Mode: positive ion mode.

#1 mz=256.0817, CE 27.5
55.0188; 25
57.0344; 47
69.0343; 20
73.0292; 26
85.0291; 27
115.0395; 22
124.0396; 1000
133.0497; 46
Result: Likely ribosylnicotinic acid, O=C([O-])c1ccc[n+](C2OC(CO)C(O)C2O)c1 (C11H14NO6, [M]+). Class: Organooxygen compounds. Estimated probability 0.83.
Candidates for C11H13NO6 [M]+, with the chance of each: ribosylnicotinic acid, O=C([O-])c1ccc[n+](C2OC(CO)C(O)C2O)c1 (0.83); something else (0.17)
Annotated peaks: 133.0497: C5H9O4+; 124.0396: C6H6NO2+; 57.0344: C3H5O+

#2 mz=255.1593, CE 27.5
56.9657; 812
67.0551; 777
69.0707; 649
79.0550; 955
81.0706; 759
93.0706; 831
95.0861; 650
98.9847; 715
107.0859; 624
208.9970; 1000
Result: C14H23O4+; most likely C14H22O4 as [M+H]+. No structure assigned. Estimated probability 0.84.
Annotated peaks: 107.0859: C8H11+; 95.0861: C7H11+; 93.0706: C7H9+; 81.0706: C6H9+; 79.0550: C6H7+; 69.0707: C5H9+; 67.0551: C5H7+

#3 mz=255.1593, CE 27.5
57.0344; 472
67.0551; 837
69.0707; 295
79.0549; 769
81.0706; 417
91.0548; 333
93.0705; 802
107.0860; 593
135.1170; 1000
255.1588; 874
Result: C14H23O4+; most likely C14H22O4 as [M+H]+. No structure assigned. Estimated probability 0.72.
Annotated peaks: 255.1588: C14H23O4+ precursor; 135.1170: C10H15+; 107.0860: C8H11+; 93.0705: C7H9+; 91.0548: C7H7+; 81.0706: C6H9+; 79.0549: C6H7+; 69.0707: C5H9+; 67.0551: C5H7+; 57.0344: C3H5O+

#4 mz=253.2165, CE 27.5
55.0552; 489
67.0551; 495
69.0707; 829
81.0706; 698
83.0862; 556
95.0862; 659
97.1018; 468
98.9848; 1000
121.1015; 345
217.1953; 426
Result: The ion is C16H29O2+. Estimated probability 1.00.
Annotated peaks: 217.1953: C16H25+ (loss of 2 H2O); 121.1015: C9H13+; 97.1018: C7H13+; 95.0862: C7H11+; 83.0862: C6H11+; 81.0706: C6H9+; 69.0707: C5H9+; 67.0551: C5H7+; 55.0552: C4H7+

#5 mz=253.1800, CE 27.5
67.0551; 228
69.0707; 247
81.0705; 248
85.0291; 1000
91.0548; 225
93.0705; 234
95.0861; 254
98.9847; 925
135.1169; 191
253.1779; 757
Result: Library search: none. Formula: undetermined. Low-mass fragments fit 135.1169 C10H15+, 95.0861 C7H11+, 93.0705 C7H9+, 91.0548 C7H7+, 85.0291 C4H5O2+, 81.0705 C6H9+.

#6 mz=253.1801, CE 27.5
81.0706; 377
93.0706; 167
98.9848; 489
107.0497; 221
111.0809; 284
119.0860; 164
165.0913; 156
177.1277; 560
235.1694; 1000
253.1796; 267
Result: C15H25O3+; most likely C15H24O3 as [M+H]+. No structure assigned. Estimated probability 0.75.
Annotated peaks: 253.1796: C15H25O3+ precursor; 235.1694: C15H23O2+ (loss of H2O); 177.1277: C12H17O+ (loss of C3H8O2); 165.0913: C10H13O2+ (loss of C5H12O); 119.0860: C9H11+; 111.0809: C7H11O+; 107.0497: C7H7O+; 93.0706: C7H9+; 81.0706: C6H9+

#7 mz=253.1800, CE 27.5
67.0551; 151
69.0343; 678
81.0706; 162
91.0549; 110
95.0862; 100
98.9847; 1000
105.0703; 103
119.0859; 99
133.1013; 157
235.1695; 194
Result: The ion is C15H25O3+. Estimated probability 1.00.
Annotated peaks: 235.1695: C15H23O2+ (loss of H2O); 133.1013: C10H13+; 119.0859: C9H11+; 105.0703: C8H9+; 95.0862: C7H11+; 91.0549: C7H7+; 81.0706: C6H9+; 69.0343: C4H5O+; 67.0551: C5H7+

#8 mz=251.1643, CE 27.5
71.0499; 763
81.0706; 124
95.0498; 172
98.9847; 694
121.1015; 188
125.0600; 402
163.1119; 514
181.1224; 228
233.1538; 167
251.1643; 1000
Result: C15H23O3+; most likely C15H22O3 as [M+H]+. No structure assigned. Estimated probability 0.80.
Annotated peaks: 251.1643: C15H23O3+ precursor; 233.1538: C15H21O2+ (loss of H2O); 181.1224: C11H17O2+ (loss of C4H6O); 163.1119: C11H15O+ (loss of C4H8O2); 125.0600: C7H9O2+; 121.1015: C9H13+; 95.0498: C6H7O+; 81.0706: C6H9+; 71.0499: C4H7O+

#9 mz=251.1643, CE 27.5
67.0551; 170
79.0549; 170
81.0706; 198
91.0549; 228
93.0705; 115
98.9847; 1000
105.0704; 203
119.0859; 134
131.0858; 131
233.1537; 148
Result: The ion is C15H23O3+. Estimated probability 1.00.
Annotated peaks: 233.1537: C15H21O2+ (loss of H2O); 131.0858: C10H11+; 119.0859: C9H11+; 105.0704: C8H9+; 93.0705: C7H9+; 91.0549: C7H7+; 81.0706: C6H9+; 79.0549: C6H7+; 67.0551: C5H7+

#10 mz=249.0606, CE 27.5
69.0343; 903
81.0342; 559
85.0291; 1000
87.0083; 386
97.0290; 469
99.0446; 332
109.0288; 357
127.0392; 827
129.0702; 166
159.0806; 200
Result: [M+H-H2O]+ of C9H14O9; a weak lead is O=C(O)CC(=O)OCC1OC(O)C(O)C(O)C1O or something close to it. Estimated probability 0.51.
Candidates for C9H14O9 [M+H-H2O]+, with the chance of each: O=C(O)CC(=O)OCC1OC(O)C(O)C(O)C1O (0.51); O=CC(O)C(O)C(O)C(O)COC(=O)CC(=O)O (0.04); something else (0.45)
Annotated peaks: 127.0392: C6H7O3+; 109.0288: C6H5O2+; 99.0446: C5H7O2+; 97.0290: C5H5O2+; 87.0083: C3H3O3+; 85.0291: C4H5O2+; 81.0342: C5H5O+; 69.0343: C4H5O+

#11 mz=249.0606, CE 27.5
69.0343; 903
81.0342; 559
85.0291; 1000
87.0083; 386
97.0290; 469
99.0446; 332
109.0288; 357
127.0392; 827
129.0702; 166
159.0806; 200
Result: [M+H-H2O]+ of C9H14O9; a weak lead is O=C(O)CC(=O)OCC1OC(O)C(O)C(O)C1O or something close to it. Estimated probability 0.51.
Candidates for C9H14O9 [M+H-H2O]+, with the chance of each: O=C(O)CC(=O)OCC1OC(O)C(O)C(O)C1O (0.51); O=CC(O)C(O)C(O)C(O)COC(=O)CC(=O)O (0.04); something else (0.45)
Annotated peaks: 127.0392: C6H7O3+; 109.0288: C6H5O2+; 99.0446: C5H7O2+; 97.0290: C5H5O2+; 87.0083: C3H3O3+; 85.0291: C4H5O2+; 81.0342: C5H5O+; 69.0343: C4H5O+

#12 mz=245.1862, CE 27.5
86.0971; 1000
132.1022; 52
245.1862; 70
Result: [M+H]+ of C12H24N2O3; a weak lead is H-Leu-Ile-OH, CCC(C)C(NC(=O)C(N)CC(C)C)C(=O)O or something close to it. Estimated probability 0.52.
Candidates for C12H24N2O3 [M+H]+, with the chance of each: Isoleucylisoleucine, CCC(C)C(N)C(=O)NC(C(=O)O)C(C)CC (0.06); Leucylleucine, CC(C)CC(N)C(=O)NC(CC(C)C)C(=O)O (0.05); H-Leu-Ile-OH, CCC(C)C(NC(=O)C(N)CC(C)C)C(=O)O (0.05); H-Ile-Leu-OH, CCC(C)C(N)C(=O)NC(CC(C)C)C(=O)O (0.04); something else (0.80)
Annotated peaks: 245.1862: C12H25N2O3+ precursor; 132.1022: C6H14NO2+; 86.0971: C5H12N+

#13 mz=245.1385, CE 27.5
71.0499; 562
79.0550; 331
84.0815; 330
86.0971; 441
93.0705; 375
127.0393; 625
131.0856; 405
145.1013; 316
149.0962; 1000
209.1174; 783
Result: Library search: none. Formula: undetermined. Precursor loses 2 H2O to 209.1174. Low-mass fragments fit 127.0393 C6H7O3+, 93.0705 C7H9+, 86.0971 C5H12N+, 84.0815 C5H10N+, 79.0550 C6H7+.

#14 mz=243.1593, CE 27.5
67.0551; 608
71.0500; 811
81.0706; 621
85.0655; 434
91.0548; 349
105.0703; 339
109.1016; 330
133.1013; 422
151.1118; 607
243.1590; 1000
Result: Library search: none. Formula: undetermined. Low-mass fragments fit 151.1118 C10H15O+, 109.1016 C8H13+, 85.0655 C5H9O+, 81.0706 C6H9+.

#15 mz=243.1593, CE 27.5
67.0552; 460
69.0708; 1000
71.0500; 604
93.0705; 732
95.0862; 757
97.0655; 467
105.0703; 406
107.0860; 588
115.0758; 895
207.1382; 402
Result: C13H23O4+; most likely C13H22O4 as [M+H]+. No structure assigned. Estimated probability 0.84.
Annotated peaks: 207.1382: C13H19O2+ (loss of 2 H2O); 115.0758: C6H11O2+; 107.0860: C8H11+; 105.0703: C8H9+; 97.0655: C6H9O+; 95.0862: C7H11+; 93.0705: C7H9+; 71.0500: C4H7O+; 69.0708: C5H9+; 67.0552: C5H7+

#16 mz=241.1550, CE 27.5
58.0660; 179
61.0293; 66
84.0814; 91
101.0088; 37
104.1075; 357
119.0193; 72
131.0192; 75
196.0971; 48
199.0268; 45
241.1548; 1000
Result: Best ion formula, uncertain: C12H21N2O3+. Estimated probability 0.61.
Annotated peaks: 241.1548: C12H21N2O3+ precursor; 196.0971: C10H14NO3+ (loss of C2H7N); 104.1075: C5H14NO+; 84.0814: C5H10N+; 61.0293: C2H5O2+; 58.0660: C3H8N+

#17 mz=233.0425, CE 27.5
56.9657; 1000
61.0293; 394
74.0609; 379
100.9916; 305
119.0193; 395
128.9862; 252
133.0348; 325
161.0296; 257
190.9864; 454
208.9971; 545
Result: Reads as calcium adduct ion (CaC4H14N2O5Na+). Estimated probability 0.57.

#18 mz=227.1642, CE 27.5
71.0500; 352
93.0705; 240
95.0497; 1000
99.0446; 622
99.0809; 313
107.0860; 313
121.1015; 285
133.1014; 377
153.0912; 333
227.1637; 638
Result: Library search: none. Formula: undetermined. Low-mass fragments fit 121.1015 C9H13+, 107.0860 C8H11+, 99.0809 C6H11O+, 99.0446 C5H7O2+, 95.0497 C6H7O+, 93.0705 C7H9+.

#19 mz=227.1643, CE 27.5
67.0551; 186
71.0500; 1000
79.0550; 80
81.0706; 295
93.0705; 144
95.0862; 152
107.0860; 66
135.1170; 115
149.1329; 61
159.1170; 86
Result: Tentatively the lipid FA 12:2;O methyl ester (C13H22O3, [M+H]+). Estimated probability 0.59.
Annotated peaks: 159.1170: C12H15+ (loss of CH8O3); 149.1329: C11H17+ (loss of C2H6O3); 135.1170: C10H15+ (loss of C3H8O3); 107.0860: C8H11+; 95.0862: C7H11+; 93.0705: C7H9+; 81.0706: C6H9+; 79.0550: C6H7+; 71.0500: C4H7O+; 67.0551: C5H7+

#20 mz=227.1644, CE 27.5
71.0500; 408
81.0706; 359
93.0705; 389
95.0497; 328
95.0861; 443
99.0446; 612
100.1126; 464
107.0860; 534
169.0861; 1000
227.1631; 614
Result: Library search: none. Formula: undetermined. Low-mass fragments fit 107.0860 C8H11+, 99.0446 C5H7O2+, 95.0861 C7H11+, 95.0497 C6H7O+, 93.0705 C7H9+, 81.0706 C6H9+.

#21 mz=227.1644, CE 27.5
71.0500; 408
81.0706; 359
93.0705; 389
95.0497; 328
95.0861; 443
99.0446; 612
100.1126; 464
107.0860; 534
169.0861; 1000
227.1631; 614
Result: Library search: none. Formula: undetermined. Low-mass fragments fit 107.0860 C8H11+, 99.0446 C5H7O2+, 95.0861 C7H11+, 95.0497 C6H7O+, 93.0705 C7H9+, 81.0706 C6H9+.

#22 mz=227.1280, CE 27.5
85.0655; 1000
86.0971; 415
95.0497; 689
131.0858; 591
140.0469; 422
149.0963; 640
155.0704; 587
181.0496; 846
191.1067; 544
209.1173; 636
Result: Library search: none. Formula: undetermined. Precursor loses H2O to 209.1173, 2 H2O to 191.1067. Low-mass fragments fit 155.0704 C8H11O3+, 149.0963 C10H13O+, 95.0497 C6H7O+, 86.0971 C5H12N+, 85.0655 C5H9O+.

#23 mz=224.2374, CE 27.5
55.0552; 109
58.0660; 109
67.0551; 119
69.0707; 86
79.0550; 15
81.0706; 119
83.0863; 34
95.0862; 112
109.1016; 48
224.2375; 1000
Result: C15H30N+; most likely C15H29N as [M+H]+. No structure assigned. Estimated probability 0.76.
Annotated peaks: 224.2375: C15H30N+ precursor; 109.1016: C8H13+; 95.0862: C7H11+; 83.0863: C6H11+; 81.0706: C6H9+; 79.0550: C6H7+; 69.0707: C5H9+; 67.0551: C5H7+; 58.0660: C3H8N+; 55.0552: C4H7+

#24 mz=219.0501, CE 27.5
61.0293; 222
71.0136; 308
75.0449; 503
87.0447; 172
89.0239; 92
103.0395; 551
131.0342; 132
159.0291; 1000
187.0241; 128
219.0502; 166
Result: C8H11O7+; most likely C8H10O7 as [M+H]+. No structure assigned. Estimated probability 0.75.
Annotated peaks: 219.0502: C8H11O7+ precursor; 187.0241: C7H7O6+ (loss of CH4O); 159.0291: C6H7O5+ (loss of C2H4O2); 131.0342: C5H7O4+ (loss of C3H4O3); 103.0395: C4H7O3+; 89.0239: C3H5O3+; 87.0447: C4H7O2+; 75.0449: C3H7O2+; 71.0136: C3H3O2+; 61.0293: C2H5O2+

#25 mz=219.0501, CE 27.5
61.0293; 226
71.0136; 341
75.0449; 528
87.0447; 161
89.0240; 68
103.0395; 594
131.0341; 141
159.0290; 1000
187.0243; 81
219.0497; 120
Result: C8H11O7+; most likely C8H10O7 as [M+H]+. No structure assigned. Estimated probability 0.75.
Annotated peaks: 219.0497: C8H11O7+ precursor; 187.0243: C7H7O6+ (loss of CH4O); 159.0290: C6H7O5+ (loss of C2H4O2); 131.0341: C5H7O4+ (loss of C3H4O3); 103.0395: C4H7O3+; 89.0240: C3H5O3+; 87.0447: C4H7O2+; 75.0449: C3H7O2+; 71.0136: C3H3O2+; 61.0293: C2H5O2+

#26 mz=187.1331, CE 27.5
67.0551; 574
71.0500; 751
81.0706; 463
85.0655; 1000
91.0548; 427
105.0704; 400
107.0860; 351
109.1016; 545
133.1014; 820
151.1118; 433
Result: C10H19O3+; most likely C10H18O3 as [M+H]+. No structure assigned. Estimated probability 0.83.
Annotated peaks: 151.1118: C10H15O+ (loss of 2 H2O); 133.1014: C10H13+ (loss of 3 H2O); 109.1016: C8H13+ (loss of C2H6O3); 107.0860: C8H11+ (loss of C2H8O3); 105.0704: C8H9+ (loss of C2H10O3); 91.0548: C7H7+ (loss of C3H12O3); 85.0655: C5H9O+; 81.0706: C6H9+; 71.0500: C4H7O+; 67.0551: C5H7+

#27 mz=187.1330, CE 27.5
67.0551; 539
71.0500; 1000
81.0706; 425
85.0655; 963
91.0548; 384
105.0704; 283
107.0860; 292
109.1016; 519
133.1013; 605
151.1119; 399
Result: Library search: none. Formula: undetermined. Precursor loses 2 H2O to 151.1119, 3 H2O to 133.1013. Low-mass fragments fit 109.1016 C8H13+, 85.0655 C5H9O+, 81.0706 C6H9+.

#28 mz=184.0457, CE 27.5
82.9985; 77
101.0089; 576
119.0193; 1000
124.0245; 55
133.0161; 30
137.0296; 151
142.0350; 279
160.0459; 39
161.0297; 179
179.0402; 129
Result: Reads as magnesium adduct ion (MgC6H10NO4+). Estimated probability 0.63.

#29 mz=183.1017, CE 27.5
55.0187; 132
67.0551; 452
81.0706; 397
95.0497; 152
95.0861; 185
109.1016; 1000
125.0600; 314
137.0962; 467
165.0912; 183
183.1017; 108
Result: C10H15O3+; most likely C10H14O3 as [M+H]+. No structure assigned. Estimated probability 0.76.
Annotated peaks: 183.1017: C10H15O3+ precursor; 165.0912: C10H13O2+ (loss of H2O); 137.0962: C9H13O+ (loss of CH2O2); 125.0600: C7H9O2+ (loss of C3H6O); 109.1016: C8H13+ (loss of C2H2O3); 95.0861: C7H11+ (loss of C3H4O3); 95.0497: C6H7O+ (loss of C4H8O2); 81.0706: C6H9+; 67.0551: C5H7+; 55.0187: C3H3O+

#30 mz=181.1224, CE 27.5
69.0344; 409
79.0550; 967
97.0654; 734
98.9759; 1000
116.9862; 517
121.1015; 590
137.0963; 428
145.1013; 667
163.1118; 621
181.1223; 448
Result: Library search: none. Formula: undetermined. Precursor loses H2O to 163.1118, 2 H2O to 145.1013, C2H4O2 to 121.1015. Low-mass fragments fit 163.1118 C11H15O+, 137.0963 C9H13O+, 121.1015 C9H13+, 97.0654 C6H9O+, 79.0550 C6H7+.

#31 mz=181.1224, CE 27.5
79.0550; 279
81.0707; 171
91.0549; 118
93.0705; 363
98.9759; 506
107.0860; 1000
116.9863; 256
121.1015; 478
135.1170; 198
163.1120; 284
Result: C11H17O2+; most likely C11H16O2 as [M+H]+. No structure assigned. Estimated probability 0.87.
Annotated peaks: 163.1120: C11H15O+ (loss of H2O); 135.1170: C10H15+ (loss of CH2O2); 121.1015: C9H13+ (loss of C2H4O2); 107.0860: C8H11+ (loss of C3H6O2); 93.0705: C7H9+ (loss of C4H8O2); 91.0549: C7H7+ (loss of C4H10O2); 81.0707: C6H9+; 79.0550: C6H7+

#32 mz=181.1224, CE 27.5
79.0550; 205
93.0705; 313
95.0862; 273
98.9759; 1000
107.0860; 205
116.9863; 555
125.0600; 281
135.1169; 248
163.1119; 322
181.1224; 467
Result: C11H17O2+; most likely C11H16O2 as [M+H]+. No structure assigned. Estimated probability 0.75.
Candidates for C11H16O2 [M+H]+, with the chance of each: Dihydroactinidiolide, CC1(C)CCCC2(C)OC(=O)C=C12 (0.09); 4-(4-methylpent-3-enyl)-2,3-dihydropyran-6-one, CC(C)=CCCC1=CC(=O)OCC1 (0.07); 3-hexyl-5-methylidenefuran-2-one, C=C1C=C(CCCCCC)C(=O)O1 (0.05); something else (0.79)
Annotated peaks: 181.1224: C11H17O2+ precursor; 163.1119: C11H15O+ (loss of H2O); 135.1169: C10H15+ (loss of CH2O2); 125.0600: C7H9O2+ (loss of C4H8); 107.0860: C8H11+ (loss of C3H6O2); 95.0862: C7H11+ (loss of C4H6O2); 93.0705: C7H9+ (loss of C4H8O2); 79.0550: C6H7+

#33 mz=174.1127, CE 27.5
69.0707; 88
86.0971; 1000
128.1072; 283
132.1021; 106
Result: [M+H]+ of C8H15NO3; a weak lead is N-Acetyl-allo-isoleucine, CCC(C)C(NC(C)=O)C(=O)O or something close to it. Class: Carboxylic acids and derivatives. Estimated probability 0.64.
Candidates for C8H15NO3 [M+H]+, with the chance of each: N-Acetyl-allo-isoleucine, CCC(C)C(NC(C)=O)C(=O)O (0.64); something else (0.36)
Annotated peaks: 132.1021: C6H14NO2+ (loss of C2H2O); 128.1072: C7H14NO+ (loss of CH2O2); 86.0971: C5H12N+ (loss of C3H4O3); 69.0707: C5H9+

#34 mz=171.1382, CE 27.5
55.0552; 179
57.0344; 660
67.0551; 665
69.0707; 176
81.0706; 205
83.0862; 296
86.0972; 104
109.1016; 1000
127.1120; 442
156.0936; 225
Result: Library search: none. Formula: undetermined. Low-mass fragments fit 127.1120 C8H15O+, 109.1016 C8H13+, 83.0862 C6H11+, 81.0706 C6H9+.

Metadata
Study organism: Solanum nigrum
Instrument: Q Exactive
Data set: Reference metabolome of Solanum nigrum, several tissues, redundant spectra removed
